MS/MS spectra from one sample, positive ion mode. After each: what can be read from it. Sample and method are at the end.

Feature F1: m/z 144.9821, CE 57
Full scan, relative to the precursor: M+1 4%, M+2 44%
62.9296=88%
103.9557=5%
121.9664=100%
Likely inorganic or metal-containing ion. (p = 0.80). It comes off at 0.3 min.

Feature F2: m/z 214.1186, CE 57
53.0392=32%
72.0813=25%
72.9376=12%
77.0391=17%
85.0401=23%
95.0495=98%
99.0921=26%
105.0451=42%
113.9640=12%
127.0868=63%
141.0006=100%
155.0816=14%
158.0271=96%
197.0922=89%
Ion C9H16N3O3+, likely [M+H]+ of C9H15N3O3; structure open. (p = 0.95) The spectrum may be mixed. It comes off at 1.1 min.
Chance of each structure for C9H15N3O3 [M+H]+: 2-[(2S,5S)-3,6-dioxo-5-propan-2-ylpiperazin-2-yl]acetamide, CC(C)C1NC(=O)C(CC(N)=O)NC1=O (in silico) (0.14); N-[1-(2,5-dioxoimidazolidin-4-yl)-2-methylpropyl]acetamide, CC(=O)NC(C(C)C)C1NC(=O)NC1=O (0.03); none of these (0.83)
Peaks: 53.0392 C4H5+; 72.0813 C4H10N+; 77.0391 C6H5+; 85.0401 C3H5N2O+; 95.0495 C6H7O+; 99.0921 C5H11N2+; 105.0451 C6H5N2+; 127.0868 C6H11N2O+; 155.0816 C7H11N2O2+; 197.0922 C9H13N2O3+

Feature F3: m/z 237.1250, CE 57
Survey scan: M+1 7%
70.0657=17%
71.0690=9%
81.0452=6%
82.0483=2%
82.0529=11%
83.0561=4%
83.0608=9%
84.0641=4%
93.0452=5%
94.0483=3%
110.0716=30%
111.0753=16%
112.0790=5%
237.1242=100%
Tentative composition C11H15N4O2+. The selected precursor is its M+2 isotope peak. (p = 0.52). It comes off at 2.2 min.

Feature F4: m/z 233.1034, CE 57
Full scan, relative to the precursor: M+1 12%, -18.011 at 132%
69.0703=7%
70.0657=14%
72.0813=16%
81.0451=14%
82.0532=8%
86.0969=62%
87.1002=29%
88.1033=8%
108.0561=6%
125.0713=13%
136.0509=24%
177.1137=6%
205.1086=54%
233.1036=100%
Ion formula C11H13N4O2+; adduct and structure open. This ion alone may not settle the call. (p = 0.91). It comes off at 2.2 min.
Peaks: 69.0703 C5H9+; 70.0657 C4H8N+; 81.0451 C4H5N2+; 108.0561 C5H6N3+; 125.0713 C6H9N2O+; 136.0509 C6H6N3O+; 205.1086 C10H13N4O+; 233.1036 precursor

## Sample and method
Instrument: Thermo Q Exactive HF hybrid Orbitrap
Dose: 20 µM
Material: bacterial growth medium
Treatment: vehicle (DMSO)
Medium: Brain Heart Infusion
Run type: medium control
Run details: factor: DMSO6
Title: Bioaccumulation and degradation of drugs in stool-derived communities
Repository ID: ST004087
